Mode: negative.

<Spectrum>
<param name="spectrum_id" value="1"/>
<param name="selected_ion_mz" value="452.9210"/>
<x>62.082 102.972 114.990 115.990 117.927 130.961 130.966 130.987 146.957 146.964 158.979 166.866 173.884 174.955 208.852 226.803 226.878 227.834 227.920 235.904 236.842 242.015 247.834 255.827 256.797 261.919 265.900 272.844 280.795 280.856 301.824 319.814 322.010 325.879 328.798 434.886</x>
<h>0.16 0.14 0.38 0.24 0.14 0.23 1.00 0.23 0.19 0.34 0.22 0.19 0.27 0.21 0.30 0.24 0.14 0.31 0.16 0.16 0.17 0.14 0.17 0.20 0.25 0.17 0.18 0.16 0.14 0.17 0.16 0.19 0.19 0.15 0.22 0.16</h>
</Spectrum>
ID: Probably not a sample metabolite as such: salt cluster ion, C7H7O14Na6-. A better scan would help confirm this. RT 806 s. Energy setting: 15.

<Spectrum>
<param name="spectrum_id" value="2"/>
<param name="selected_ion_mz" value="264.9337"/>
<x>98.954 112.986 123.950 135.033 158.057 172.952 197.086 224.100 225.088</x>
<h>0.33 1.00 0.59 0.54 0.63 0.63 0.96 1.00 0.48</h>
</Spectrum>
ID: Reads as inorganic or metal-containing ion. A better scan would help confirm this. RT 777 s. Energy setting: 15.

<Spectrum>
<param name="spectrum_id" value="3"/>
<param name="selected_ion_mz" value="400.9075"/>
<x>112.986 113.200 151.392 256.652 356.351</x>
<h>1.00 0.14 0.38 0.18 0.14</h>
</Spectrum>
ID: Probably not a sample metabolite as such: salt cluster ion, C6O6F9NaK-. A better scan would help confirm this. RT 782 s. Energy setting: 15.

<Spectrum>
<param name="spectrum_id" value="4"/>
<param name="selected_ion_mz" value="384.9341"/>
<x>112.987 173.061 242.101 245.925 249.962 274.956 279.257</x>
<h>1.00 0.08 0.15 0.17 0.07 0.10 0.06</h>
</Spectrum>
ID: Reads as inorganic or metal-containing ion. A better scan would help confirm this. RT 801 s. Energy setting: 15.

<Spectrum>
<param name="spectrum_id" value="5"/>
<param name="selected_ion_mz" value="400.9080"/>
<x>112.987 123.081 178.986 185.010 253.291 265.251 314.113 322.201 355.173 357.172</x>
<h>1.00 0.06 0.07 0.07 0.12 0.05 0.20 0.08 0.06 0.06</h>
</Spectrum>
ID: Reads as inorganic or metal-containing ion. A better scan would help confirm this. RT 797 s. Energy setting: 15.

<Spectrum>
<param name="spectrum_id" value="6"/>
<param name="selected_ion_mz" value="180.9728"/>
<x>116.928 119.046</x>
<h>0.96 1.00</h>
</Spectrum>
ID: Reads as inorganic or metal-containing ion. A better scan would help confirm this. RT 785 s. Energy setting: 15.

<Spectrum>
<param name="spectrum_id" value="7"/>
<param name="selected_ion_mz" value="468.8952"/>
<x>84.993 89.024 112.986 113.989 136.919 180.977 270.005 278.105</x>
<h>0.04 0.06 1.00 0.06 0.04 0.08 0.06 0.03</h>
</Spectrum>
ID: Reads as inorganic or metal-containing ion. RT 803 s. Energy setting: 15.

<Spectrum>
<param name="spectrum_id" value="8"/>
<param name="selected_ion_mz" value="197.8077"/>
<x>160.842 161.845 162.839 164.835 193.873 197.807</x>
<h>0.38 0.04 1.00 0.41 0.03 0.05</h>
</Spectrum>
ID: Reads as inorganic or metal-containing ion. RT 816 s. Energy setting: 15.

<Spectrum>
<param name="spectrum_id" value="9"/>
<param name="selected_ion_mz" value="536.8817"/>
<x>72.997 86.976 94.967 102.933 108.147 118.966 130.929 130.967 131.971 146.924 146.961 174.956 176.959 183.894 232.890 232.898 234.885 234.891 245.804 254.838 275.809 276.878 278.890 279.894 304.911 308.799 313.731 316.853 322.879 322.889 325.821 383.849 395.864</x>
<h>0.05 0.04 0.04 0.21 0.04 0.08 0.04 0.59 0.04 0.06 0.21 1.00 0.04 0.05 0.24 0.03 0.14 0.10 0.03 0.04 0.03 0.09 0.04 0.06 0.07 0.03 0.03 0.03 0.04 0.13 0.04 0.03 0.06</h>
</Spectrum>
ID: Reads as inorganic or metal-containing ion. A better scan would help confirm this. RT 806 s. Energy setting: 15.

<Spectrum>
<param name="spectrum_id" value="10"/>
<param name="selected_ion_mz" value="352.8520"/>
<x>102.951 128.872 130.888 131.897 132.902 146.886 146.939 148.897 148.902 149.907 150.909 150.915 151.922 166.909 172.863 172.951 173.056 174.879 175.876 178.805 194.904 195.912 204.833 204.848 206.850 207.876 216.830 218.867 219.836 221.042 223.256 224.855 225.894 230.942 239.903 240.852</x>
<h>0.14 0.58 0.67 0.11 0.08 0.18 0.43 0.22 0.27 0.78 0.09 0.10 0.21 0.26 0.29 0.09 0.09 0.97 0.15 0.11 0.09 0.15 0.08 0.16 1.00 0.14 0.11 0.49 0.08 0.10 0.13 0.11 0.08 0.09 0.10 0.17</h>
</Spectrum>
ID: Reads as inorganic or metal-containing ion. A better scan would help confirm this. RT 824 s. Energy setting: 15.

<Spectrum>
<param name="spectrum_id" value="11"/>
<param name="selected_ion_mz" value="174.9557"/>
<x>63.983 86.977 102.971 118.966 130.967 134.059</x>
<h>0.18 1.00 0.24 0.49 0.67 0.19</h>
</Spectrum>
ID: Probably not a sample metabolite as such: calcium adduct ion, CaC4H2NO3Na-. RT 807 s. Energy setting: 15.

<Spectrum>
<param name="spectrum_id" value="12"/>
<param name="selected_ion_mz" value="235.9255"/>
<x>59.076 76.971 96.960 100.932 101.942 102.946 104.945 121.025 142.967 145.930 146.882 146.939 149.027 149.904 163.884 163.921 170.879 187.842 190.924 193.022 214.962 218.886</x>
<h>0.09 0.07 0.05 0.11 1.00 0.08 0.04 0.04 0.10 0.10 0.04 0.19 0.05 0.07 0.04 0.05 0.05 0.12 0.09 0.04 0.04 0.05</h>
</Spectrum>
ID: Reads as inorganic or metal-containing ion. A better scan would help confirm this. RT 824 s. Energy setting: 15.

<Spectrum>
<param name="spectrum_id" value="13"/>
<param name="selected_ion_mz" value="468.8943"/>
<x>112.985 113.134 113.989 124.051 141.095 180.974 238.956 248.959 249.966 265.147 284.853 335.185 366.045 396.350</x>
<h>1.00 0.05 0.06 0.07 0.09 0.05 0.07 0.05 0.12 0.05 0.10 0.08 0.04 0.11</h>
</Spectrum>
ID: Reads as inorganic or metal-containing ion. A better scan would help confirm this. RT 758 s. Energy setting: 15.

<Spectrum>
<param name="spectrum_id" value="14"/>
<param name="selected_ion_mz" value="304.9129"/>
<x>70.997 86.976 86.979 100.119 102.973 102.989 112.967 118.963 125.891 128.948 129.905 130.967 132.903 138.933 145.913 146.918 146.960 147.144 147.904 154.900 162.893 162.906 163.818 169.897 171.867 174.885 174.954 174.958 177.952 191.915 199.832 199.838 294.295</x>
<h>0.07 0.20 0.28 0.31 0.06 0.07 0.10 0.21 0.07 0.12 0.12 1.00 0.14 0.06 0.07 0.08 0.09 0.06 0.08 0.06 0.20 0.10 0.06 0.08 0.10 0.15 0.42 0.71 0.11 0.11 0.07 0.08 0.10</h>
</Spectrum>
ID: Reads as inorganic or metal-containing ion. A better scan would help confirm this. RT 808 s. Energy setting: 15.

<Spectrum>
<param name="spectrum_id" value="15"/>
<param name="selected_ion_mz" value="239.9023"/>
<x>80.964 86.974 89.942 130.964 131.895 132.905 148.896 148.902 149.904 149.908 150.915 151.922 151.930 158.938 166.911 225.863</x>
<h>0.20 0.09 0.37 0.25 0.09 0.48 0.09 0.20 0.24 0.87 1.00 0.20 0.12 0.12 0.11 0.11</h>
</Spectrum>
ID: Reads as inorganic or metal-containing ion. A better scan would help confirm this. RT 822 s. Energy setting: 15.

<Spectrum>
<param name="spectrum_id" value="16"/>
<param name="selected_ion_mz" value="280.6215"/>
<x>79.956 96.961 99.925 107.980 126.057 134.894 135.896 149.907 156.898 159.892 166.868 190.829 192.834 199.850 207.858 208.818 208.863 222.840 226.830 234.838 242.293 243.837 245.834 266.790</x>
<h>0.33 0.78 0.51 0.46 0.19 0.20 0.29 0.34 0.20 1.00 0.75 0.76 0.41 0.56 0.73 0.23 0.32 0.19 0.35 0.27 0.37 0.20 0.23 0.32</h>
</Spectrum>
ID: Reads as multiply charged ion. Another ion of the same compound would help confirm this. RT 814 s. Energy setting: 15.

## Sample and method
Mass spectrometer: Waters SYNAPT G2-S
